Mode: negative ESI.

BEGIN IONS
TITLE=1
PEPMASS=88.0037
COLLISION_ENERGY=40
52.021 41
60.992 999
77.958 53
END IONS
Ion formula probably C2H2NO3-. (p = 0.54). Elutes at 306 s.
Possible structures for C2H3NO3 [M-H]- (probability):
- Oxamic acid, NC(=O)C(=O)O 30%
- other 70%
Assigned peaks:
- m/z 60.992 CHO3-

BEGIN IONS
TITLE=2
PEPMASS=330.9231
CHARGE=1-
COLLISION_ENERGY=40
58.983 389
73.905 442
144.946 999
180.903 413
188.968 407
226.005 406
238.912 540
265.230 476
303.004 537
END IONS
Likely inorganic or metal-containing ion. (p = 0.65). Elutes at 359 s.

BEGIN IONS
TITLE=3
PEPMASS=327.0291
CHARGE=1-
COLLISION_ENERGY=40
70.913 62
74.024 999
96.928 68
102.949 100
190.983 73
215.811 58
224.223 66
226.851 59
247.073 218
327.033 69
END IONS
Precursor loses SO3 to 247.073. Ranked ion formulas (unconfirmed): C12H11N2O7S- (score 0.56, explains 44%). If right, neutral C12H12N2O7S, [M-H]-. Assuming C12H11N2O7S-: assigned ions: 247.073 C12H11N2O4-, 74.024 C2H4NO2-. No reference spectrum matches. Elutes at 441 s.

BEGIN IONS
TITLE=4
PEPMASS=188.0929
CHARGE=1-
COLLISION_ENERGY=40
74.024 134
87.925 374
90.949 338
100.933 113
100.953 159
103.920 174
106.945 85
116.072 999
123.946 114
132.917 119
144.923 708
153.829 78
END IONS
The ion is C8H14NO4-. Some main peaks are unassigned, so the spectrum may be mixed. The spectrum may be mixed. Elutes at 400 s.

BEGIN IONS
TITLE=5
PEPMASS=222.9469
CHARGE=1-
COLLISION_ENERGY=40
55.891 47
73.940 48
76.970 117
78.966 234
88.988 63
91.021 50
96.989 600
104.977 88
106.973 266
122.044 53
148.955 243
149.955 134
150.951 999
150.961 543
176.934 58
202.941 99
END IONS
Likely inorganic or metal-containing ion. (p = 0.65). Elutes at 352 s.

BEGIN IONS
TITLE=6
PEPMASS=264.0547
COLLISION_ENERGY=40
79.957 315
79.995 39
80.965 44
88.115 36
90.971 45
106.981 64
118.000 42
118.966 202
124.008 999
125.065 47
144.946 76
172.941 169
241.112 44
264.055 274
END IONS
Ranked ion formulas (unconfirmed): C9H14NO6S- (score 0.66, explains 46%). If right, neutral C9H15NO6S, [M-H]-. Assuming C9H14NO6S-: fragment formulas: 124.008 C2H6NO3S-, 106.981 C2H3O3S-, 80.965 HO3S-. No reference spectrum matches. Elutes at 356 s.

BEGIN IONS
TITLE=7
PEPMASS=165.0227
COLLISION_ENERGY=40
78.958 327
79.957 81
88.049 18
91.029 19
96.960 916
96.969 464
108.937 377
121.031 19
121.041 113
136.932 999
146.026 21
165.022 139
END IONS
Likely formula C5H10O4S ([M-H]-, ion C5H9O4S-). Some main peaks are unassigned, so the spectrum may be mixed. The spectrum may be mixed. Elutes at 430 s.

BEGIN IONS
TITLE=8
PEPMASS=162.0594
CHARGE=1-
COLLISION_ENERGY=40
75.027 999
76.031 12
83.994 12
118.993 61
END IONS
Likely formula C6H13NO2S ([M-H]-, ion C6H12NO2S-). (p = 0.90). Elutes at 224 s.
Assigned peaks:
- m/z 75.027 C3H7S-

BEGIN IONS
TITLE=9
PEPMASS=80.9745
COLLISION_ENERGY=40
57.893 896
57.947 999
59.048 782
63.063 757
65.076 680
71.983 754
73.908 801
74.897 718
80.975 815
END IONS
Likely inorganic or metal-containing ion. (p = 0.65). Elutes at 308 s.

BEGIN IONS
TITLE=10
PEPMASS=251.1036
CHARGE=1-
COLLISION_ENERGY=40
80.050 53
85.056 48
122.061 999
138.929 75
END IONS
Likely formula C12H16N2O4 ([M-H]-, ion C12H15N2O4-). (p = 0.82). Elutes at 447 s.
Assigned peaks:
- m/z 122.061 C7H8NO-
- m/z 80.050 C5H6N-

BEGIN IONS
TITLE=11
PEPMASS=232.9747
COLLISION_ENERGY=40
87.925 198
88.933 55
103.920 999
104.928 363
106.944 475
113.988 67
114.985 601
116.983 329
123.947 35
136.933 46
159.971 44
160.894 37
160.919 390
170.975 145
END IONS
Likely inorganic or metal-containing ion. (p = 0.80) The spectrum may be mixed. Elutes at 218 s.

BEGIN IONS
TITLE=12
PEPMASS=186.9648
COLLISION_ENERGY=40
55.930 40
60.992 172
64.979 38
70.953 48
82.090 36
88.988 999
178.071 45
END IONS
Likely inorganic or metal-containing ion. (p = 0.65). Elutes at 344 s.

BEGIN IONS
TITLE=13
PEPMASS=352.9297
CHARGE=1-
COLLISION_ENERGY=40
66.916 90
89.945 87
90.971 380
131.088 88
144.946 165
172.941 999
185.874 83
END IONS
Likely inorganic or metal-containing ion. (p = 0.80). Elutes at 273 s.

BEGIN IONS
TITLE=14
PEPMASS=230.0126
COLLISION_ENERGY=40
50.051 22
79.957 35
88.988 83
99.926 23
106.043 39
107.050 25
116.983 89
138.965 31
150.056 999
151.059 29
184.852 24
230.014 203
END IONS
[M-H]- of C8H9NO5S, probably Paracetamol sulfate, CC(=O)Nc1ccc(OS(=O)(=O)O)cc1. (p = 0.84). Elutes at 361 s.
Possible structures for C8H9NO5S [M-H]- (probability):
- Paracetamol sulfate, CC(=O)Nc1ccc(OS(=O)(=O)O)cc1 84%
- other 16%
Assigned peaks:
- m/z 230.014 C8H8NO5S- (precursor)
- m/z 150.056 C8H8NO2- (piece *Oc1ccc(NC(C)=O)cc1)
- m/z 116.983 C3HO5-
- m/z 88.988 C2HO4-

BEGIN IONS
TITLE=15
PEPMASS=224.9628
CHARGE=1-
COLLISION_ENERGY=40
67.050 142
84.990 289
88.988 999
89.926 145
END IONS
Likely inorganic or metal-containing ion. (p = 0.65). Elutes at 275 s.

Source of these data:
Sample origin: Canis lupus familiaris
Mass spectrometer: Thermo Q Exactive Orbitrap
Study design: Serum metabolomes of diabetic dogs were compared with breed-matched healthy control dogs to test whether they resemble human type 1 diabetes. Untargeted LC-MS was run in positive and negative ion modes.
Material: serum
Sample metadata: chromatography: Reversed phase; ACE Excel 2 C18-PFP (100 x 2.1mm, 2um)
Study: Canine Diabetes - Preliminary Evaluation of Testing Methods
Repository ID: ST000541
